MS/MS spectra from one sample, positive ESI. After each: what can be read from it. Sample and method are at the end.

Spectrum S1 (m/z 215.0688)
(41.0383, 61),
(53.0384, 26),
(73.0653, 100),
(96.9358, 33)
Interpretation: Likely formula C11H12O3 ([M+Na]+, ion C11H12NaO3+). This ion alone may not settle the call. Estimated probability 0.90. Elutes at 257 s.

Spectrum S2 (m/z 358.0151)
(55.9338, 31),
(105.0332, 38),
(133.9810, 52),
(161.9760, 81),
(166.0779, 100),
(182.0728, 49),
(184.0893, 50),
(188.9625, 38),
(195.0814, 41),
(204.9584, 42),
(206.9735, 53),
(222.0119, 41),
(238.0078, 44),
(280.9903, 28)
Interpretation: Probably not a sample metabolite as such: calcium adduct ion, CaC13H15O7Cl+. Estimated probability 0.56. Elutes at 261 s.

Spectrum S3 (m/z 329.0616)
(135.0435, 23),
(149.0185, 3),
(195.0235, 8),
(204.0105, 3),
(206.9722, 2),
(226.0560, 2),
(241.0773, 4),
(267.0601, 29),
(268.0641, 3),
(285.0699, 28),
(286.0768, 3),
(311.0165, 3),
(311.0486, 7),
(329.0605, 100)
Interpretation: Precursor loses H2O to 311.0486, CO2 to 285.0699. Formula: undetermined. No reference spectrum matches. Elutes at 261 s.

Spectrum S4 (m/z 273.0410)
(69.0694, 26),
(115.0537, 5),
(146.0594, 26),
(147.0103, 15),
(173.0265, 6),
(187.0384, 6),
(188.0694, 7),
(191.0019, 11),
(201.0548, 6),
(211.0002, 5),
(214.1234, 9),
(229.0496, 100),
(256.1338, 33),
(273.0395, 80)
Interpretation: Precursor loses CO2 to 229.0496. Tentative composition C14H9O6+. Elutes at 263 s.

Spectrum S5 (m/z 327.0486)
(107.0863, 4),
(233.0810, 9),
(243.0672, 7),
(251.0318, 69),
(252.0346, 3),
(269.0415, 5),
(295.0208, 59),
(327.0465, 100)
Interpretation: Precursor loses CH4O to 295.0208. Tentative composition C15H12NaO7+. This scan alone may not settle the call. Estimated probability 0.73. Elutes at 265 s.

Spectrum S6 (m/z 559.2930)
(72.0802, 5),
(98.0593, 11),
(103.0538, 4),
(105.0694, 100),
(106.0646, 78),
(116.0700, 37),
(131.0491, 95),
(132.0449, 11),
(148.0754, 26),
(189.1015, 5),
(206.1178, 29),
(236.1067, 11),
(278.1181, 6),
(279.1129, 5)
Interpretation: Tentative composition C32H39N4O5+. Estimated probability 0.73. Elutes at 265 s.

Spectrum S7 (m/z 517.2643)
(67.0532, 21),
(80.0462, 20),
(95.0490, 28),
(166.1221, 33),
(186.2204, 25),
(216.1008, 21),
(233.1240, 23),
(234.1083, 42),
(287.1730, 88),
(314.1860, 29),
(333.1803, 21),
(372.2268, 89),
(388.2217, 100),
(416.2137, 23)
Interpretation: Low-mass fragments fit 67.0532 C5H7+. Formula: undetermined. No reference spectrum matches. Elutes at 266 s.

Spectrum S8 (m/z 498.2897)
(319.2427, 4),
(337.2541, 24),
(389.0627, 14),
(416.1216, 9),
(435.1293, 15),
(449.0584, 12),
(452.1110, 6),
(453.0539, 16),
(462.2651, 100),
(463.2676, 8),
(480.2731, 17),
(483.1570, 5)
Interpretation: Precursor loses 2 H2O to 462.2651. Likely formula C26H43NO6S ([M+H]+, ion C26H44NO6S+). Likely class: Steroids and steroid derivatives. Estimated probability 0.78. Elutes at 270 s.

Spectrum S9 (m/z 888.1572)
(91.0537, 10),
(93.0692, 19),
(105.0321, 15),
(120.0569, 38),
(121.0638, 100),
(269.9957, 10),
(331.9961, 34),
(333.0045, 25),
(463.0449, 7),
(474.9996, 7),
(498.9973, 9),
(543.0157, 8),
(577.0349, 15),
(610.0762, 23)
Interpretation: Low-mass fragments fit 93.0692 C7H9+, 91.0537 C7H7+. Formula: undetermined. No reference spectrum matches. Elutes at 274 s.

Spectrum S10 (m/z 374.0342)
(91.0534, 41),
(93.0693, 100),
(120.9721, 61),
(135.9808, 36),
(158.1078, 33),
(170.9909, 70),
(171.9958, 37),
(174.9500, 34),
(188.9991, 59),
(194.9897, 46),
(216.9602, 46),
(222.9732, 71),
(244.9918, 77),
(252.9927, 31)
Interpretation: Tentative composition C14H14N3NaO4PS+. Estimated probability 0.57. Elutes at 276 s.

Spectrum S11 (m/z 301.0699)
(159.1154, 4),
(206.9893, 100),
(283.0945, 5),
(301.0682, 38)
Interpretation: Tentative composition C14H14NaO6+. This ion alone may not settle the call. Estimated probability 0.57. Elutes at 277 s.

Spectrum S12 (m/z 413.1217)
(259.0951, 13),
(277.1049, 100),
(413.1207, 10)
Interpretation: Tentative composition C20H22NaO8+. This scan alone may not settle the call. Estimated probability 0.69. Elutes at 278 s.

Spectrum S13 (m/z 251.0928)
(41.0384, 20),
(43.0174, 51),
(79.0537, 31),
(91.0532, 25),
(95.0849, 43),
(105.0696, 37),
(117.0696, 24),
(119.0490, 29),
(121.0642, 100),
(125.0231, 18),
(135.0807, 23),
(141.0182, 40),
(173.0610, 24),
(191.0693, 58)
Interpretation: Precursor loses C2H4O2 to 191.0693, C5H8O4 to 119.0490. Tentative composition C13H15O5+. Estimated probability 0.81. Elutes at 281 s.

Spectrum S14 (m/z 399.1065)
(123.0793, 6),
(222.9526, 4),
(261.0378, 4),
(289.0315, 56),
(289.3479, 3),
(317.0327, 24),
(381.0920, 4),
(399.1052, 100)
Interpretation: Tentative composition C19H20NaO8+. Estimated probability 0.55. Elutes at 282 s.

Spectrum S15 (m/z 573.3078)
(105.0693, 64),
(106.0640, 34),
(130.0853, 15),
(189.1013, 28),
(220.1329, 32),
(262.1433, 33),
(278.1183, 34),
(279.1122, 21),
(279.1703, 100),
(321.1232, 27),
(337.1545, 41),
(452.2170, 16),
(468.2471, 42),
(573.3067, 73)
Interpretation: Low-mass fragments fit 106.0640 C7H8N+, 105.0693 C8H9+. Formula candidates: C33H41N4O5+ (97% of fragment height). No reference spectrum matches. Elutes at 283 s.

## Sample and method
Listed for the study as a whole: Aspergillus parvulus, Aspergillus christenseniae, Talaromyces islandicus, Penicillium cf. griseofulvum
MS platform: 6545 Q-TOF LC/MS
Title: Production of fungal quinones - problems and prospects MS data
Accession: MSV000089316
